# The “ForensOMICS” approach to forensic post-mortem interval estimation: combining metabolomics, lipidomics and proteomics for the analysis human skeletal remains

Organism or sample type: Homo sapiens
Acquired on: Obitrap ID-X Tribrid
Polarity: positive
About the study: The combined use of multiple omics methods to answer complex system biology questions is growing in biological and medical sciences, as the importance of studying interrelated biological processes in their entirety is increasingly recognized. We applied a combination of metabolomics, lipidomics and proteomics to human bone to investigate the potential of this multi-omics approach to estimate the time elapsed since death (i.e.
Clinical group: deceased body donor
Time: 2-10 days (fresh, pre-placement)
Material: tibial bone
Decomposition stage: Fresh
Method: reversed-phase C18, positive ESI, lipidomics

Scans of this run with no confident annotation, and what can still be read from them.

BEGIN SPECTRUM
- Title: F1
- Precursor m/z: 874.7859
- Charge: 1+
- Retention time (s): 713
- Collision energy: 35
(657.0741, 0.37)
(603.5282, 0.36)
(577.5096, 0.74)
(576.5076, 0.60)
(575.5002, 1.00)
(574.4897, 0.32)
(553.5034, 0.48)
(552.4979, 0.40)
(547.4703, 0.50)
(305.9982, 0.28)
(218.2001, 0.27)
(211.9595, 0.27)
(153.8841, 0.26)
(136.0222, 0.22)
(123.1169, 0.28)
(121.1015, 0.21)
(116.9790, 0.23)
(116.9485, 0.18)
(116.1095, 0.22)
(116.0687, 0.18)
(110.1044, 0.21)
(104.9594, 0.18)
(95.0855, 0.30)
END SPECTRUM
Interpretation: The ion is C55H104NO6+.

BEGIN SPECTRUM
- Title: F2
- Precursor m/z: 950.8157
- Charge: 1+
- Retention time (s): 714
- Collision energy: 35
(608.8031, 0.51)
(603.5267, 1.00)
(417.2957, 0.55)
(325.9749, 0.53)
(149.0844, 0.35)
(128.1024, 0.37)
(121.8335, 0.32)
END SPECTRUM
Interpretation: The ion is C61H108NO6+. This scan alone may not settle the call.

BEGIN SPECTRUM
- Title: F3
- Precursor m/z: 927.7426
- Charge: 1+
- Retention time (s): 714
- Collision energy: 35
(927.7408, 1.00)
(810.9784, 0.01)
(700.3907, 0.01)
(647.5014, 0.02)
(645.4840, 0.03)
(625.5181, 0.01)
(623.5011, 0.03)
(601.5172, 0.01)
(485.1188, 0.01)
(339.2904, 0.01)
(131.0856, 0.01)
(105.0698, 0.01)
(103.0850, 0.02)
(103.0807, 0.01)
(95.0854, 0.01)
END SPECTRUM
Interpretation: C59H100NaO6+; most likely C59H100O6 as [M+Na]+. No structure assigned. Likely class: Glycerolipids.
Fragment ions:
m/z 927.7408 C59H100NaO6+ precursor
m/z 645.4840 C41H66NaO4+
m/z 339.2904 C21H39O3+
m/z 131.0856 C10H11+
m/z 105.0698 C8H9+
m/z 95.0854 C7H11+

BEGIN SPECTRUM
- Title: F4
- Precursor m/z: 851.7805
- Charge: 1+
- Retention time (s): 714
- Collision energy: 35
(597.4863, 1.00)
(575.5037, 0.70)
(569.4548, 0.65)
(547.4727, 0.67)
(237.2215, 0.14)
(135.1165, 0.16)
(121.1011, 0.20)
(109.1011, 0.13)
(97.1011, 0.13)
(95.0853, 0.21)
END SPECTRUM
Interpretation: Best ion formula, uncertain: C52H103N2O6+. Another ion of the same compound would help confirm this. The spectrum may be mixed.

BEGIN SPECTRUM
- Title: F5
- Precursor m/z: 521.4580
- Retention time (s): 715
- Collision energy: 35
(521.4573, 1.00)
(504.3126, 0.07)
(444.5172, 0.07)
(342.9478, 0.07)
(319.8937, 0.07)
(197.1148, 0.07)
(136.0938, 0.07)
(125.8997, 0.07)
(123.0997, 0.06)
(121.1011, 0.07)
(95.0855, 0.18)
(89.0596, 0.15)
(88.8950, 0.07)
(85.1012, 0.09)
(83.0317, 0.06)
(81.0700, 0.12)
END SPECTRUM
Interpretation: The ion is C33H61O4+. This scan alone may not settle the call.

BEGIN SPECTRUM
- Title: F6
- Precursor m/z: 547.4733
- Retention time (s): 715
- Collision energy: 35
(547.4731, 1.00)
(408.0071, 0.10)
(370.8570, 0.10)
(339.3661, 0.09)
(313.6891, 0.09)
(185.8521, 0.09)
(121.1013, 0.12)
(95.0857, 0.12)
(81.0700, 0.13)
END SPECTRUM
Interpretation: Best ion formula, uncertain: C35H63O4+. This scan alone may not settle the call.

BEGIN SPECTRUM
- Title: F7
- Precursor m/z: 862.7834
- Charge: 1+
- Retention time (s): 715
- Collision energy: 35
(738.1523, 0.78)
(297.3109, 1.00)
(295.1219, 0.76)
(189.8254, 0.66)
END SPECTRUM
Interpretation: Best ion formula, uncertain: C54H104NO6+. This scan alone may not settle the call. Some main peaks are unassigned, so the spectrum may be mixed.

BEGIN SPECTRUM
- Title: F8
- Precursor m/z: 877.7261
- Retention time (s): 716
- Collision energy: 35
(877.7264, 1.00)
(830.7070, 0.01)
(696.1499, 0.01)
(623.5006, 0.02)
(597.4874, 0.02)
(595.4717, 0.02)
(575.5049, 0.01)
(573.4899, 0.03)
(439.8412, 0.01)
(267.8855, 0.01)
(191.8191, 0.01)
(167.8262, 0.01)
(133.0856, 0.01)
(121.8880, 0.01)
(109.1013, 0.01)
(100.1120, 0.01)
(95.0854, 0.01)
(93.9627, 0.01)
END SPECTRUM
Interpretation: The ion is C55H98NaO6+. Likely class: Glycerolipids. This scan alone may not settle the call. The spectrum may be mixed.
Fragment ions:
m/z 877.7264 C55H98NaO6+ precursor
m/z 623.5006 C39H68NaO4+
m/z 575.5049 C37H67O4+
m/z 109.1013 C8H13+
m/z 95.0854 C7H11+

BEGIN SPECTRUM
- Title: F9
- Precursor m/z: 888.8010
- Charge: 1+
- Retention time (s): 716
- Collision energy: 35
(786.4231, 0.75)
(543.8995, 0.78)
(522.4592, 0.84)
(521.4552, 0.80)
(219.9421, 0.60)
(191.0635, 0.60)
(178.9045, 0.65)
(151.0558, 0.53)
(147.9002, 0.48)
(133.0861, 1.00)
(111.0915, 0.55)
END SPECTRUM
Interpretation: Best ion formula, uncertain: C56H106NO6+.

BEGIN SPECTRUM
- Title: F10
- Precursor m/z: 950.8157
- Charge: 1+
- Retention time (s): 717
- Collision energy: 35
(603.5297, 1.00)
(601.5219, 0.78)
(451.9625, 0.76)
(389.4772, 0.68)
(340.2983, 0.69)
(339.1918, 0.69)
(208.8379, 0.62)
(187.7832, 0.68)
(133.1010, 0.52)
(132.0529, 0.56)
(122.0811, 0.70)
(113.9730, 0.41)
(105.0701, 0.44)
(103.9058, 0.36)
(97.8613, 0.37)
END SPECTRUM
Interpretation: The ion is C61H108NO6+. This scan alone may not settle the call. Some main peaks are unassigned, so the spectrum may be mixed.

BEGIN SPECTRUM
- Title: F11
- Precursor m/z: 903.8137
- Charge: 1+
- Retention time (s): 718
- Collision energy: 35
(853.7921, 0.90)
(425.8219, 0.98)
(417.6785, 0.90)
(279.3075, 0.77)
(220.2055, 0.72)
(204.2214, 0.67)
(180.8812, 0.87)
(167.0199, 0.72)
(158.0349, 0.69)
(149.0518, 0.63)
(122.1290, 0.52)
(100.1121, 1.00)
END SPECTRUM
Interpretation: Best ion formula, uncertain: C56H107N2O6+. Another ion of the same compound would help confirm this.

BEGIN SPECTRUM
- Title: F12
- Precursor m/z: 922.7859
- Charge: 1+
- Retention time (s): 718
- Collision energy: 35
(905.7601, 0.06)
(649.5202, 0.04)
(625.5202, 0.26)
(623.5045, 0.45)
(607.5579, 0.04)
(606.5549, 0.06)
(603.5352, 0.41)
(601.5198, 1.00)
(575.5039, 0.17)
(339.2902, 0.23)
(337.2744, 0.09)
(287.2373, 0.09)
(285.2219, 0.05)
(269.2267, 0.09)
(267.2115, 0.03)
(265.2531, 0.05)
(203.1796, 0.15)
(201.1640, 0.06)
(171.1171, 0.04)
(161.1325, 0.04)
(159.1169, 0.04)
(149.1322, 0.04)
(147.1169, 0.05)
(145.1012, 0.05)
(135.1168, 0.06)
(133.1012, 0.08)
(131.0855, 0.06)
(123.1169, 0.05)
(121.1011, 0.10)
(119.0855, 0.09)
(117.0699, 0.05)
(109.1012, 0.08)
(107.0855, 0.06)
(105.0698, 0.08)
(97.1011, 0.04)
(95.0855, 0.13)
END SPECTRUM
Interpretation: Best ion formula, uncertain: C57H105NNaO6+. Another ion of the same compound would help confirm this.
Fragment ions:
m/z 905.7601 C57H102NaO6+ (loss of NH3)
m/z 625.5202 C41H69O4+
m/z 603.5352 C39H71O4+
m/z 601.5198 C39H69O4+
m/z 575.5039 C37H67O4+
m/z 339.2902 C21H39O3+
m/z 337.2744 C21H37O3+
m/z 287.2373 C20H31O+
m/z 285.2219 C20H29O+
m/z 269.2267 C20H29+
m/z 265.2531 C18H33O+
m/z 203.1796 C15H23+
m/z 201.1640 C15H21+
m/z 171.1171 C13H15+
m/z 161.1325 C12H17+
m/z 149.1322 C11H17+
m/z 147.1169 C11H15+
m/z 145.1012 C11H13+
m/z 135.1168 C10H15+
m/z 131.0855 C10H11+
m/z 123.1169 C9H15+
m/z 121.1011 C9H13+
m/z 119.0855 C9H11+
m/z 117.0699 C9H9+
m/z 109.1012 C8H13+
m/z 107.0855 C8H11+
m/z 105.0698 C8H9+
m/z 95.0855 C7H11+

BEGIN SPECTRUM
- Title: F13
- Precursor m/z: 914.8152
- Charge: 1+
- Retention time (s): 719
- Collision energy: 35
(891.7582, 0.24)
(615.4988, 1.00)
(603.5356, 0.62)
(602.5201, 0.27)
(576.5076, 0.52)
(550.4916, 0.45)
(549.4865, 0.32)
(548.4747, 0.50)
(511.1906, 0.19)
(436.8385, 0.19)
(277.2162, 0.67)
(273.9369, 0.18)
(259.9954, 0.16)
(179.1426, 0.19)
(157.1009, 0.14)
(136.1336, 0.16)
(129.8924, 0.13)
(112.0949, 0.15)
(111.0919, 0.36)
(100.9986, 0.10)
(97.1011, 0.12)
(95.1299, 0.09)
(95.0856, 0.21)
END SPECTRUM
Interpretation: Best ion formula, uncertain: C58H108NO6+. This scan alone may not settle the call.

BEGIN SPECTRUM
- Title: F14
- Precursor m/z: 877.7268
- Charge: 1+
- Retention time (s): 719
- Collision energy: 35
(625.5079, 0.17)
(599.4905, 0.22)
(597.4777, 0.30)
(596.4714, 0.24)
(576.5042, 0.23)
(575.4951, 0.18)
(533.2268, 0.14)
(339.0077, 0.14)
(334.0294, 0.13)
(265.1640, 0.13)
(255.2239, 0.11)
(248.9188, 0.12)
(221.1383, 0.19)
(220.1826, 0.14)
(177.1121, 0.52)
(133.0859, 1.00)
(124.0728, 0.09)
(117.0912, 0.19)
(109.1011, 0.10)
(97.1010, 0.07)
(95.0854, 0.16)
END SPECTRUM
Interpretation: C55H98NaO6+; most likely C55H98O6 as [M+Na]+. No structure assigned. Likely class: Glycerolipids. This scan alone may not settle the call.
Fragment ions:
m/z 265.1640 C12H25O6+
m/z 220.1826 C15H24O+•
m/z 117.0912 C6H13O2+
m/z 109.1011 C8H13+
m/z 97.1010 C7H13+
m/z 95.0854 C7H11+

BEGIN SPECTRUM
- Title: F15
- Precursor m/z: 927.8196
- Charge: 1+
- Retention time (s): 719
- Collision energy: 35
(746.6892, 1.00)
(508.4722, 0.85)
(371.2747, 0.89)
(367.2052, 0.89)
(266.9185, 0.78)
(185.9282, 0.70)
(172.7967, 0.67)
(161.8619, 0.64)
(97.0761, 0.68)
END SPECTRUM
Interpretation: Best ion formula, uncertain: C59H108NO6+. What was isolated is the M+1 isotope of that ion.
